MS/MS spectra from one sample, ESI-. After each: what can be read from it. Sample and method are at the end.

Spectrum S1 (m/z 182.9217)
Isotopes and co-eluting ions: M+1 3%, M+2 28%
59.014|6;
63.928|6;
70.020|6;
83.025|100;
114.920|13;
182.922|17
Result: No formula scored well. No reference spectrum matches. Retention time: 688 s. Energy setting: 77.

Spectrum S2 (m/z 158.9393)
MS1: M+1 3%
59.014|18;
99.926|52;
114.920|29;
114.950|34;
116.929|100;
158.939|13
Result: Likely inorganic or metal-containing ion. Retention time: 689 s. Energy setting: 77.

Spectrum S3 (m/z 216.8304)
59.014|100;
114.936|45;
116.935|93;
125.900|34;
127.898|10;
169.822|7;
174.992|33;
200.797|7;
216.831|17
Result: Likely inorganic or metal-containing ion. The spectrum may be mixed. Retention time: 689 s. Energy setting: 77.

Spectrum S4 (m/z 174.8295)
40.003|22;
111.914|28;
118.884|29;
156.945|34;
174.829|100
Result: Likely inorganic or metal-containing ion. Retention time: 689 s. Energy setting: 77.

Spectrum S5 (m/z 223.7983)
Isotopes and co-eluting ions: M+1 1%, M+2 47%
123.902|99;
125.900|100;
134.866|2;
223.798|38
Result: Likely inorganic or metal-containing ion. This scan alone may not settle the call. Retention time: 689 s. Energy setting: 77.

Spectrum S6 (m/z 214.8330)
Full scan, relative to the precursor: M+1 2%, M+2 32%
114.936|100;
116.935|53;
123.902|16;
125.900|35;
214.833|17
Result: Likely inorganic or metal-containing ion. Retention time: 690 s. Energy setting: 77.

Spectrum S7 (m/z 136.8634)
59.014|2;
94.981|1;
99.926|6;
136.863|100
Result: Likely inorganic or metal-containing ion. This scan alone may not settle the call. Retention time: 690 s. Energy setting: 77.

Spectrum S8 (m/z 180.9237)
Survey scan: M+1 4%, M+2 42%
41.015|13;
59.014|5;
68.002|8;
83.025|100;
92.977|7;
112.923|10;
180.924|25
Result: No formula scored well. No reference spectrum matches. Retention time: 690 s. Energy setting: 77.

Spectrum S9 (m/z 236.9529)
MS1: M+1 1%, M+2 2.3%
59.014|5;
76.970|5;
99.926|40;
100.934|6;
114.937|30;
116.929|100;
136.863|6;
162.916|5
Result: Likely inorganic or metal-containing ion. This scan alone may not settle the call. Retention time: 691 s. Energy setting: 77.

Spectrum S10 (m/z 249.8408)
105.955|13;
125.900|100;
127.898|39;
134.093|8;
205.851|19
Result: Likely inorganic or metal-containing ion. Retention time: 691 s. Energy setting: 77.

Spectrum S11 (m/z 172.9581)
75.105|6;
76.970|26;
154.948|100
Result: Ion formula probably C2H5O5S2-. The spectrum may be mixed. Retention time: 691 s. Energy setting: 77.
Peaks:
- 76.970: CHO2S- loss of CH4O3S
- 154.948: C2H3O4S2- loss of H2O

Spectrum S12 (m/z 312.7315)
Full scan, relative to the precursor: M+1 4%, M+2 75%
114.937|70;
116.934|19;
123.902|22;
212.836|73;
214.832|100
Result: Likely inorganic or metal-containing ion. Retention time: 691 s. Energy setting: 77.

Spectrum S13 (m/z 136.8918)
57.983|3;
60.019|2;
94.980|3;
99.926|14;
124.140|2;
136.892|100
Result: Likely inorganic or metal-containing ion. The spectrum may be mixed. Retention time: 691 s. Energy setting: 77.

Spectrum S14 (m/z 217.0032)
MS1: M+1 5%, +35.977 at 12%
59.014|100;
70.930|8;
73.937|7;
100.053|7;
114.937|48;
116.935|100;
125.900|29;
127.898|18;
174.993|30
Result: Precursor loses C2H2O to 174.993. No formula scored well. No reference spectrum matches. Retention time: 691 s. Energy setting: 77.

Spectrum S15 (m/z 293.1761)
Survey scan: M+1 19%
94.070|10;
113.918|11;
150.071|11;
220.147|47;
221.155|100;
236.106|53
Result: Formula candidates: C17H25O4- (71% of fragment height). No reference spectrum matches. Retention time: 691 s. Energy setting: 77.

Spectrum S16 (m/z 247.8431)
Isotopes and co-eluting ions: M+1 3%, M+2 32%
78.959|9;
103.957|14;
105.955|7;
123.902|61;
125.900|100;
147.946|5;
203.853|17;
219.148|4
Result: Likely inorganic or metal-containing ion. Retention time: 692 s. Energy setting: 77.

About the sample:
MS platform: Thermo Orbitrap Exploris 240
Run type: blank
Sample metadata: material: Bacterial cells
Project: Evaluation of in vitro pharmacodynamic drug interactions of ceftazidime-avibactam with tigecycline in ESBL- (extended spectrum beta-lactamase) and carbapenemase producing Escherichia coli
